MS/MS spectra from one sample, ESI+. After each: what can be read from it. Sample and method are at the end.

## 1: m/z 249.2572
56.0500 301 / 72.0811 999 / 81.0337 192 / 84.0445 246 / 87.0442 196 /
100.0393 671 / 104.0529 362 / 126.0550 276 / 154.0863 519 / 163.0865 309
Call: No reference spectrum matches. Formula: undetermined. Eluted at 0.5 min.

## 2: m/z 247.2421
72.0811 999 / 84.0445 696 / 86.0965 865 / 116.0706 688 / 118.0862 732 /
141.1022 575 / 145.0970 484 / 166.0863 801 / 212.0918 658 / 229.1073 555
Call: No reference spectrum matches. Formula: undetermined. Eluted at 0.5 min.

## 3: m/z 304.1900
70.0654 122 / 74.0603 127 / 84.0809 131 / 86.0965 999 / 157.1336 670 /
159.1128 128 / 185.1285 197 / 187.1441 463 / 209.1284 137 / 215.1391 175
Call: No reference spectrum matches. Formula: undetermined. Fragments with one fitting formula: 86.0965 C5H12N+, 84.0809 C5H10N+, 74.0603 C3H8NO+, 70.0654 C4H8N+. Often a marker: 86.0965 (leucine or isoleucine immonium); isomers are possible. Eluted at 0.6 min.

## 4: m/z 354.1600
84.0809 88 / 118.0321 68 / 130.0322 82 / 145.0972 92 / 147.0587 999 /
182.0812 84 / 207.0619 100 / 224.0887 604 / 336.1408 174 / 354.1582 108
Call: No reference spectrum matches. Formula: undetermined. Fragments with one fitting formula: 84.0809 C5H10N+. Eluted at 0.6 min.

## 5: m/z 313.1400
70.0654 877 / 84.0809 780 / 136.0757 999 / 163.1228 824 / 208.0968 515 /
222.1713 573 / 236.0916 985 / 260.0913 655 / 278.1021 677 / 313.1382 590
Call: Ion formula probably C14H21N2O6+. Eluted at 0.7 min.
Fragment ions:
- 70.0654 C4H8N+
- 84.0809 C5H10N+
- 136.0757 C8H10NO+
- 163.1228 C10H15N2+
- 208.0968 C11H14NO3+
- 236.0916 C12H14NO4+ (C2H7NO2 lost)
- 260.0913 C14H14NO4+ (2 H2O + NH3 lost)
- 278.1021 C14H16NO5+ (H2O + NH3 lost)
- 313.1382 C14H21N2O6+ precursor

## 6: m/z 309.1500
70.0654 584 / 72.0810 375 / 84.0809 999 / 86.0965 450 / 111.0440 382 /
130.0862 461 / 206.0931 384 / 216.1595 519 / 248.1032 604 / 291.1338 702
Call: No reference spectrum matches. Formula: undetermined. Fragments with one fitting formula: 86.0965 C5H12N+, 84.0809 C5H10N+, 72.0810 C4H10N+, 70.0654 C4H8N+. Often a marker: 86.0965 (leucine or isoleucine immonium), 84.0809 (lysine or pipecolate immonium), 70.0654 (proline immonium); isomers are possible. Eluted at 0.7 min.

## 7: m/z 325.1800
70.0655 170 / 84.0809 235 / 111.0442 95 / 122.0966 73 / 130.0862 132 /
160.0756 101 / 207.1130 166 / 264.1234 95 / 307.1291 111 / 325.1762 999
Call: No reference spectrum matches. Formula: undetermined. Fragments with one fitting formula: 122.0966 C8H12N+, 84.0809 C5H10N+, 70.0655 C4H8N+. Often a marker: 84.0809 (lysine or pipecolate immonium), 70.0655 (proline immonium); isomers are possible. Eluted at 0.7 min.

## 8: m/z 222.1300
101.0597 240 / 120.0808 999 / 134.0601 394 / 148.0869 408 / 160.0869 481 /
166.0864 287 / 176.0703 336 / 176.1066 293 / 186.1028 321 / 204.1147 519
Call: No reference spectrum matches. Formula: undetermined. Fragments with one fitting formula: 120.0808 C8H10N+. Often a marker: 120.0808 (phenylalanine immonium); isomers are possible. Eluted at 0.7 min.

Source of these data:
Organism: Homo sapiens
Mass spectrometer: Q Exactive
Preparation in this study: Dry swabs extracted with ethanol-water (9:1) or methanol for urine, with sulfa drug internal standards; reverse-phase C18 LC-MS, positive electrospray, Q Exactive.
Material: feces
Extract: ethanol-water (9:1)
Clinical group: healthy
Method: C18 positive ESI, Q Exactive
Data set: Amerindians UrbanizationGradient
